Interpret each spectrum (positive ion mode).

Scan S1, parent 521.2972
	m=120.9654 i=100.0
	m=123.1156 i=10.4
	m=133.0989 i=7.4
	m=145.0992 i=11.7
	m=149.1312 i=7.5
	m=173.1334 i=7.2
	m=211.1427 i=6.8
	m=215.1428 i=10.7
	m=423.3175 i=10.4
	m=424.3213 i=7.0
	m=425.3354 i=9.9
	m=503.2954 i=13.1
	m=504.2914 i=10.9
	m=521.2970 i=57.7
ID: Best ion formula, uncertain: C27H47NaO6P+. Much of the strong signal is not assigned to this ion. Observed at 6.0 min.

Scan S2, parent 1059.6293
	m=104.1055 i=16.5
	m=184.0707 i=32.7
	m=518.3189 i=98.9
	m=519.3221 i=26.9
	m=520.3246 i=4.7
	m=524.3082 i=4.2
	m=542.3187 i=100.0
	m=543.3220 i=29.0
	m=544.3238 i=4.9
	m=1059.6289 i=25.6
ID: Best ion formula, uncertain: C54H97N2O14P2+. Another ion of the same compound would help confirm this. Observed at 6.5 min.

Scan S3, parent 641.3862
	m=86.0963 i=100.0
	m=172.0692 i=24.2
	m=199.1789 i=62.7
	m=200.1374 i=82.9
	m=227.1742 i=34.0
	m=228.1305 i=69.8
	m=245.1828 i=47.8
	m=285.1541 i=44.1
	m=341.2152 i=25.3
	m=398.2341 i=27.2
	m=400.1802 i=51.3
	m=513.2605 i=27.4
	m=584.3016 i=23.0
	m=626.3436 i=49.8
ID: By mass alone: 86.0963 C5H12N+. Observed at 5.3 min.

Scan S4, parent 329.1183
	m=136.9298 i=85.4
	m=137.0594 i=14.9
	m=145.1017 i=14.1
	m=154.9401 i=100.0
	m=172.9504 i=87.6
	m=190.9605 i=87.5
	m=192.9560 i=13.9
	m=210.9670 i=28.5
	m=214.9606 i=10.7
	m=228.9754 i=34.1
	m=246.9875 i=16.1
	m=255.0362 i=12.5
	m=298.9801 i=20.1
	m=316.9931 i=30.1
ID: No annotation. Observed at 6.2 min.

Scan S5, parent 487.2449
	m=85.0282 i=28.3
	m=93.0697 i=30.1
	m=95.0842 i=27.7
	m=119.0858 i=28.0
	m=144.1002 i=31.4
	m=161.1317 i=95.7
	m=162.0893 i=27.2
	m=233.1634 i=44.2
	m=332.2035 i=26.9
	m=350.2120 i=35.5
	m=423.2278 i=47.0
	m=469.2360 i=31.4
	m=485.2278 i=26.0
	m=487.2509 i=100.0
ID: Mass differences fit H2O to 469.2360, CH2O2 + H2O to 423.2278. By mass alone: 161.1317 C12H17+, 93.0697 C7H9+, 85.0282 C4H5O2+. Candidate ion formulas, none certain: C23H39N2O7S+, score 0.29. Observed at 5.2 min.

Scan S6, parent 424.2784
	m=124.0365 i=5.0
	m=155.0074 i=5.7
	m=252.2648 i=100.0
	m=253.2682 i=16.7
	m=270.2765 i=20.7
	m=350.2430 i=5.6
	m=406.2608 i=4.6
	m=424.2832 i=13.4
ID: A weak lead: LPE O-15:1, C20H42NO6P, [M+H]+. Confidence 0.86. Observed at 6.8 min.
Fragment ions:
m/z 424.2832 precursor
m/z 350.2430 C17H37NO4P+
m/z 270.2765 C17H36NO+
m/z 252.2648 C17H34N+

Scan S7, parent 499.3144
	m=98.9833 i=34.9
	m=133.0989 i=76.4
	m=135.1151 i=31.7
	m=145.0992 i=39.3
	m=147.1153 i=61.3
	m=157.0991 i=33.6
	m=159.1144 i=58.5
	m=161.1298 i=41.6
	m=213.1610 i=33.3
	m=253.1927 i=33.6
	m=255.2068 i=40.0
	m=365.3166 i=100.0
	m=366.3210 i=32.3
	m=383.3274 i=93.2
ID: Best ion formula, uncertain: C27H48O6P+. Another ion of the same compound would help confirm this. Confidence 0.79. Observed at 6.0 min.
Fragment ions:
m/z 255.2068 C19H27+
m/z 213.1610 C16H21+
m/z 161.1298 C12H17+
m/z 159.1144 C12H15+
m/z 157.0991 C12H13+
m/z 147.1153 C11H15+
m/z 145.0992 C11H13+
m/z 135.1151 C10H15+
m/z 133.0989 C10H13+
m/z 98.9833 H4O4P+

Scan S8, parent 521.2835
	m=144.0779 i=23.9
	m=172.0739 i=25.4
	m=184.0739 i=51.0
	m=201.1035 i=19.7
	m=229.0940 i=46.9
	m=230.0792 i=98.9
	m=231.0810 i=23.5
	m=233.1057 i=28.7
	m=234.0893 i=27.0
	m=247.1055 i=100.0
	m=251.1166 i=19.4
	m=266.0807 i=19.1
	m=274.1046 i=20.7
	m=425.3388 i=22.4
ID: Not annotated. Observed at 5.7 min.

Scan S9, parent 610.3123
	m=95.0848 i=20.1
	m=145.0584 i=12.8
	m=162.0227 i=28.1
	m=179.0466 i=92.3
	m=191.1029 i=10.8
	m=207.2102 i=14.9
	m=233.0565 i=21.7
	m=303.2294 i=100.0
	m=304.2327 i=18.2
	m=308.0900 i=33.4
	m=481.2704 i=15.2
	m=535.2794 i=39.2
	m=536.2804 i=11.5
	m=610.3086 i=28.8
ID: Ion C30H48N3O8S+, likely [M+H]+ of C30H47N3O8S; structure open. Class: Carboxylic acids and derivatives. Confidence 0.88. Observed at 6.3 min.
Fragment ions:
m/z 610.3086 precursor
m/z 535.2794 C28H43N2O6S+
m/z 481.2704 C25H41N2O5S+
m/z 303.2294 C20H31O2+
m/z 207.2102 C15H27+
m/z 145.0584 C5H9N2O3+
m/z 95.0848 C7H11+

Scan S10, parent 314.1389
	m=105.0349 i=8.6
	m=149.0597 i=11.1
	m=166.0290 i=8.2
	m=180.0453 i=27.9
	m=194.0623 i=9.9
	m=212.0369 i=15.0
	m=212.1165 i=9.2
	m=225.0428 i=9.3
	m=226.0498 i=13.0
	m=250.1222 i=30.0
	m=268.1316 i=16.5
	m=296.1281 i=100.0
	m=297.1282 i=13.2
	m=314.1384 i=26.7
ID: Mass differences fit H2O to 296.1281, CH2O2 to 268.1316, CH2O2 + H2O to 250.1222. Candidate ion formulas, none certain: C15H24NO4S+, score 0.63. Top candidate: [M+H]+ of C15H23NO4S. If C15H24NO4S+: assigned ions: 296.1281 C15H22NO3S+, 268.1316 C14H22NO2S+, 250.1222 C14H20NOS+, 226.0498 C10H12NO3S+, 212.0369 C9H10NO3S+, 194.0623 C10H12NOS+, 180.0453 C9H10NOS+, 166.0290 C8H8NOS+, 149.0597 C9H9O2+, 105.0349 C4H9OS+. Observed at 5.6 min.

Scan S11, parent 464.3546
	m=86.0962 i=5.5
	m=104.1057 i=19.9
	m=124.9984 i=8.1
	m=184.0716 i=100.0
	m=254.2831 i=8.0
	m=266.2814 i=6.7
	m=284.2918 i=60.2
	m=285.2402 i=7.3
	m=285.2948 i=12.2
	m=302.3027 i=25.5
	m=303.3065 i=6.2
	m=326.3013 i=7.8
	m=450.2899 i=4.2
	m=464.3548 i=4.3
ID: Mass differences fit C6H10O5 to 302.3027, C6H12O6 to 284.2918. By mass alone: 104.1057 C5H14NO+, 86.0962 C5H12N+. Observed at 6.4 min.

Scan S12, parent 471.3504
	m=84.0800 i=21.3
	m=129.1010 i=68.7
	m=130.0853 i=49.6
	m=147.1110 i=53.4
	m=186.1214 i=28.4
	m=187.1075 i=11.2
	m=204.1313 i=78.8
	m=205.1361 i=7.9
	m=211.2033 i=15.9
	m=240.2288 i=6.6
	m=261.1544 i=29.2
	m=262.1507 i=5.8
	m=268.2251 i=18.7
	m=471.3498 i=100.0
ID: By mass alone: 84.0800 C5H10N+. Candidate ion formulas, none certain: C24H47N4O5+, score 0.38. Observed at 6.0 min.

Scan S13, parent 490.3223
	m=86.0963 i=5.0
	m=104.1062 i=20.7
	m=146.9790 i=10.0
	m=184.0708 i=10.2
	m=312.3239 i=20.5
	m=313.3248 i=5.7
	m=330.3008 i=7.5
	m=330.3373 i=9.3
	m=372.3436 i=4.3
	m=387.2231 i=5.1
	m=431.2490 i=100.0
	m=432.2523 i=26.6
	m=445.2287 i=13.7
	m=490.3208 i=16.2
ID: A weak lead: LPC O-15:0, C23H50NO6P, [M+Na]+. Confidence 0.66. Observed at 6.9 min.
Fragment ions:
m/z 490.3208 precursor
m/z 431.2490 C20H41NaO6P+
m/z 387.2231 C18H37NaO5P+
m/z 372.3436 C22H46NO3+
m/z 312.3239 C20H42NO+
m/z 104.1062 C5H14NO+
m/z 86.0963 C5H12N+

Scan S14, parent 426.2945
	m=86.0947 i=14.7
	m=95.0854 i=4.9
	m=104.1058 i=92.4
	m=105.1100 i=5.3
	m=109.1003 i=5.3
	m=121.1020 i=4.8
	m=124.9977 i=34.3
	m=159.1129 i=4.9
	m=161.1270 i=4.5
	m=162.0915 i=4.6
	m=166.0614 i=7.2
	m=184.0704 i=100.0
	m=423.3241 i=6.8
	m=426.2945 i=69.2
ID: A weak lead: LPC O-12:0, C20H44NO6P, [M+H]+. Confidence 0.54. Observed at 6.0 min.
Fragment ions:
m/z 426.2945 precursor
m/z 184.0704 C5H15NO4P+
m/z 166.0614 C5H13NO3P+
m/z 124.9977 C2H6O4P+
m/z 109.1003 C8H13+
m/z 104.1058 C5H14NO+
m/z 95.0854 C7H11+
m/z 86.0947 C5H12N+

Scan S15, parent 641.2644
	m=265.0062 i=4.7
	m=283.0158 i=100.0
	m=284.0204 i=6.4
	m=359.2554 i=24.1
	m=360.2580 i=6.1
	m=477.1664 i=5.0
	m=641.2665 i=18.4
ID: A weak lead: LPI 20:5, C29H47O12P, [M+Na]+. Confidence 0.65. Observed at 6.2 min.
Fragment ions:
m/z 641.2665 precursor
m/z 283.0158 C6H13NaO9P+

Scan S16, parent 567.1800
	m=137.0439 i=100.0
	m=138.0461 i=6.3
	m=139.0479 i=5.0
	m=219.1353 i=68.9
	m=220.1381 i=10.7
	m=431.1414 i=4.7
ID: Candidate ion formulas, none certain: C25H31N2O13+, score 0.12. Observed at 5.4 min.

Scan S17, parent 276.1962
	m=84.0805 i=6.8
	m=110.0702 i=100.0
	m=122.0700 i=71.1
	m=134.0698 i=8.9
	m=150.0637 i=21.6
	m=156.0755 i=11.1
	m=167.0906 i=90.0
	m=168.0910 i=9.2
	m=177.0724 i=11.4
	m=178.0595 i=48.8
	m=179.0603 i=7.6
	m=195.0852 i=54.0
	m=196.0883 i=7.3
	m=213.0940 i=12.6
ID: By mass alone: 84.0805 C5H10N+. Observed at 5.5 min.

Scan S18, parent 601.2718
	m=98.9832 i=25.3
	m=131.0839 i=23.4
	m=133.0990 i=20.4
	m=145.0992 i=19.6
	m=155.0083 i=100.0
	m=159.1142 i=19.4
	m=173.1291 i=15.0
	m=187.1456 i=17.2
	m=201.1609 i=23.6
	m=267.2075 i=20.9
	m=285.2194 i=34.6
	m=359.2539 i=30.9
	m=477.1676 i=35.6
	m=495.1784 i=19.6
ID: Best ion formula, uncertain: C29H46O11P+. Confidence 0.68. Observed at 6.3 min.
Fragment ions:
m/z 359.2539 C23H35O3+
m/z 285.2194 C20H29O+
m/z 201.1609 C15H21+
m/z 187.1456 C14H19+
m/z 159.1142 C12H15+
m/z 155.0083 C3H8O5P+
m/z 145.0992 C11H13+
m/z 133.0990 C10H13+
m/z 131.0839 C10H11+
m/z 98.9832 H4O4P+

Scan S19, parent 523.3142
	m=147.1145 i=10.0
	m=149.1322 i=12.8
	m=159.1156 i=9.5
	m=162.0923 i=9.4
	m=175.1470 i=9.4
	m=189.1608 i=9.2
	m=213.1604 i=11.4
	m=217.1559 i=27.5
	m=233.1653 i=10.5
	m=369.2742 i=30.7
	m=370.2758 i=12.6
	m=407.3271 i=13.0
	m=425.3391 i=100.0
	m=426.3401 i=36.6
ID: Mass differences fit H3PO4 to 425.3391. By mass alone: 159.1156 C12H15+, 149.1322 C11H17+. Observed at 5.6 min.

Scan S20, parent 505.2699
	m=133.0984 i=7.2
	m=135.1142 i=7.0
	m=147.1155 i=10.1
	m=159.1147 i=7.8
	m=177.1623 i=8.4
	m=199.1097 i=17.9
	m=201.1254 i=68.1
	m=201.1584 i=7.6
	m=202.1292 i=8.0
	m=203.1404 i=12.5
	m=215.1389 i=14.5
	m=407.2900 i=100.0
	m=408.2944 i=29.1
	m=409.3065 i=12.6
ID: Mass differences fit H3PO4 to 407.2900. By mass alone: 147.1155 C11H15+. Candidate ion formulas, none certain: C27H41N2O5S+, score 0.12. Observed at 5.6 min.

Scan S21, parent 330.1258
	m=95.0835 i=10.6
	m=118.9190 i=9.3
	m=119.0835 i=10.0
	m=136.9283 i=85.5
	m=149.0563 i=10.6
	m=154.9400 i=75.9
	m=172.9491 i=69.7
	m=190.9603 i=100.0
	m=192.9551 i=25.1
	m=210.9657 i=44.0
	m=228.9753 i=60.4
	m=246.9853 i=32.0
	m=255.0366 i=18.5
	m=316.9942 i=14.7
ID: Not annotated. Observed at 6.6 min.

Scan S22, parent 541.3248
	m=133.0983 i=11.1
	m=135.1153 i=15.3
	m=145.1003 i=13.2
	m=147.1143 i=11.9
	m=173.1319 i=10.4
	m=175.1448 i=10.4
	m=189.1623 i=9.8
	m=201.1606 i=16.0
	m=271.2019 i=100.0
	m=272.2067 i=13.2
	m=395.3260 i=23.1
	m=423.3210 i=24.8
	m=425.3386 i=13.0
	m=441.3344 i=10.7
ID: By mass alone: 145.1003 C11H13+. Observed at 5.7 min.

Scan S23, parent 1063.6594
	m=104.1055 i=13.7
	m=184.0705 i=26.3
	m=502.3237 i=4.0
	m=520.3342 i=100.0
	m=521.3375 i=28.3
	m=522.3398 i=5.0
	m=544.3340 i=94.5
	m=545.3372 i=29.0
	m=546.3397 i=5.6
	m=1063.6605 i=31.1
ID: Best ion formula, uncertain: C52H100N2NaO14P2+. The selected precursor is its M+2 isotope peak. Observed at 6.8 min.

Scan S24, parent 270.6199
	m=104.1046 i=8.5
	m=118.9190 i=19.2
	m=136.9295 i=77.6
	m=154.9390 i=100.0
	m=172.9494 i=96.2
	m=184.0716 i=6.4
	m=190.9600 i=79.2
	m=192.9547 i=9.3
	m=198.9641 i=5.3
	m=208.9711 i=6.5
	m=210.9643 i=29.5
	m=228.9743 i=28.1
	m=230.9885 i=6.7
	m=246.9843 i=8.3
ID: Reads as inorganic or metal-containing ion. Confidence 0.80. Observed at 6.8 min.

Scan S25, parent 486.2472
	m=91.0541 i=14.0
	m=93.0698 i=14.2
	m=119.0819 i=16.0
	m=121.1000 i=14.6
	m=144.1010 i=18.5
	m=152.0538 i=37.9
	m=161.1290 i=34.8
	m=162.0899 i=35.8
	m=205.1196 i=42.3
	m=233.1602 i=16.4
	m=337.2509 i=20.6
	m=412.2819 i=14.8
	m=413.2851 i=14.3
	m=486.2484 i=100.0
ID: By mass alone: 121.1000 C9H13+, 93.0698 C7H9+, 91.0541 C7H7+. Observed at 5.3 min.

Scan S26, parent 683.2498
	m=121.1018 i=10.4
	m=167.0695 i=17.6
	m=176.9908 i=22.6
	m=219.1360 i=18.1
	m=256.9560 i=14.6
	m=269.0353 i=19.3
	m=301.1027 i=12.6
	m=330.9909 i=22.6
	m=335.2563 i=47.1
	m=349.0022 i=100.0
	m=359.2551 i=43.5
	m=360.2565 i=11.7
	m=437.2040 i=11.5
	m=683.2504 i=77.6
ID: No confident match or formula. Observed at 6.1 min.

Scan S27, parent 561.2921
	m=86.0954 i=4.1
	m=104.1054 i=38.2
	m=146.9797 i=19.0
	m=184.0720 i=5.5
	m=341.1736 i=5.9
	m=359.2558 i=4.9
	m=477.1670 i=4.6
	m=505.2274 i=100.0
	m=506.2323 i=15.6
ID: Mass differences fit C4H8 to 505.2274. By mass alone: 104.1054 C5H14NO+. Observed at 6.5 min.

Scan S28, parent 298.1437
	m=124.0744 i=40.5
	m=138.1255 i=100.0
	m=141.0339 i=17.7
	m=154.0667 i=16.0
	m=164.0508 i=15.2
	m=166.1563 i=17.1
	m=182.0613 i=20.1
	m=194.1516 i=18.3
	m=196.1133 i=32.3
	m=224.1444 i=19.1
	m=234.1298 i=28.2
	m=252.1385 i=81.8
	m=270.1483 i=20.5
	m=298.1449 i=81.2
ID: Best ion formula, uncertain: C15H24NO3S+. This scan alone may not settle the call. Confidence 0.68. Observed at 5.5 min.
Fragment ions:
m/z 298.1449 precursor
m/z 270.1483 C14H24NO2S+
m/z 252.1385 C14H22NOS+
m/z 234.1298 C14H20NS+
m/z 224.1444 C13H22NS+
m/z 196.1133 C11H18NS+
m/z 194.1516 C12H20NO+
m/z 182.0613 C9H12NOS+
m/z 166.1563 C11H20N+
m/z 164.0508 C9H10NS+
m/z 154.0667 C8H12NS+
m/z 138.1255 C9H16N+
m/z 124.0744 C7H10NO+

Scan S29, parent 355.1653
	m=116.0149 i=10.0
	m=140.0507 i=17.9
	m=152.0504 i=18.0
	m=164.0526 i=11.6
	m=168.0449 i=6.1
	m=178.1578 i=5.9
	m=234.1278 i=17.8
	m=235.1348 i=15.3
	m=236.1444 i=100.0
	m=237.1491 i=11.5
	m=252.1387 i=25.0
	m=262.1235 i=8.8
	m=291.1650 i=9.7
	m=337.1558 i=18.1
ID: Mass differences fit H2O to 337.1558. Candidate ion formulas, none certain: C17H27N2O4S+, score 0.49. Observed at 6.2 min.

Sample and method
Source given for the study: food metagenome
Instrument: maXis
Material: food
Method: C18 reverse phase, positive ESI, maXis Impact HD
Extract: ethanol-water
Study: GFOP - Food - Plate1-26;28
Repository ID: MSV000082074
